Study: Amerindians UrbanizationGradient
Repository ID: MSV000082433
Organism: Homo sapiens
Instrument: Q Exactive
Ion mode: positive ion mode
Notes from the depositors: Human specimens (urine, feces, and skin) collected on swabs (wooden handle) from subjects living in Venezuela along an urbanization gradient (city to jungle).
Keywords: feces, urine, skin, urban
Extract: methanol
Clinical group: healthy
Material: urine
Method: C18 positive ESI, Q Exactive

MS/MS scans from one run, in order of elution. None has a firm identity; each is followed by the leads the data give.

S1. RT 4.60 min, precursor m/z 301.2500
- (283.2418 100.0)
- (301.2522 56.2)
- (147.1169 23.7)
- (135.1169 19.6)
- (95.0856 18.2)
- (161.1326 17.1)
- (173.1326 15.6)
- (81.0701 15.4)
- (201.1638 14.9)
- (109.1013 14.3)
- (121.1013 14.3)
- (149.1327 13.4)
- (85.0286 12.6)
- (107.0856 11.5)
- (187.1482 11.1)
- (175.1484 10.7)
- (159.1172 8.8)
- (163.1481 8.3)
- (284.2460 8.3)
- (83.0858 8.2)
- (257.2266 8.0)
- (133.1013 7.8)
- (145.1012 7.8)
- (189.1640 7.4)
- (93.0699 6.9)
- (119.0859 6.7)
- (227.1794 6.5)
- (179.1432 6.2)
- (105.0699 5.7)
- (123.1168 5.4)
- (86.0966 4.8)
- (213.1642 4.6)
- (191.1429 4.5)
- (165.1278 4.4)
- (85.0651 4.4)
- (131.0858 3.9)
Small ions: 163.1481 C12H19+, 149.1327 C11H17+, 135.1169 C10H15+, 123.1168 C9H15+, 121.1013 C9H13+, 109.1013 C8H13+, 107.0856 C8H11+, 95.0856 C7H11+, 93.0699 C7H9+, 85.0286 C4H5O2+, 83.0858 C6H11+, 81.0701 C6H9+.

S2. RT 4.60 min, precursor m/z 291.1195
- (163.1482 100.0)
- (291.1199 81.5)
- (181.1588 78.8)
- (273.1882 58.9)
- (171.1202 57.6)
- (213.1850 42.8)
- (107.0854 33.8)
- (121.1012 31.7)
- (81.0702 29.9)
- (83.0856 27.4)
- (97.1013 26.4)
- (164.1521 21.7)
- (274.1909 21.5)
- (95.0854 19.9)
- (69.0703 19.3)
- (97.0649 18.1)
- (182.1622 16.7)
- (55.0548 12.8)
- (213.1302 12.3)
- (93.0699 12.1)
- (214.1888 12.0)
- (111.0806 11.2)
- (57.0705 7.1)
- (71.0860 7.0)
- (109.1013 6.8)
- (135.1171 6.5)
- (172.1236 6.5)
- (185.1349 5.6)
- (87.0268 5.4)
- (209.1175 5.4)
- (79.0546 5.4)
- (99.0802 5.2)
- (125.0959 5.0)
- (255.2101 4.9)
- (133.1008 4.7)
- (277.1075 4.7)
Ion C14H20NaO5+, likely [M+Na]+ of C14H20O5; structure open. A better scan would help confirm this.
Fragment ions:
291.1199 C14H20NaO5+ (precursor)
209.1175 C12H17O3+ (C2H3NaO2 lost)
163.1482 C12H19+
135.1171 C10H15+
133.1008 C10H13+
125.0959 C8H13O+
121.1012 C9H13+
111.0806 C7H11O+
109.1013 C8H13+
107.0854 C8H11+
99.0802 C6H11O+
97.1013 C7H13+
97.0649 C6H9O+
95.0854 C7H11+
93.0699 C7H9+
83.0856 C6H11+
81.0702 C6H9+
79.0546 C6H7+
71.0860 C5H11+
69.0703 C5H9+
57.0705 C4H9+
55.0548 C4H7+

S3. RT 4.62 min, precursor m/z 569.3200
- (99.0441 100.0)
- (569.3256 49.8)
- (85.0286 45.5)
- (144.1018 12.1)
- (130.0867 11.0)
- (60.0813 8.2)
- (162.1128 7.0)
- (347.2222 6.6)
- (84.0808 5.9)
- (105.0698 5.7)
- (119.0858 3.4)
Small ions: 162.1128 C7H16NO3+, 130.0867 C6H12NO2+, 105.0698 C8H9+, 85.0286 C4H5O2+, 84.0808 C5H10N+, 60.0813 C3H10N+. Often a marker: 85.0286 (the acylcarnitine marker); isomers are possible.
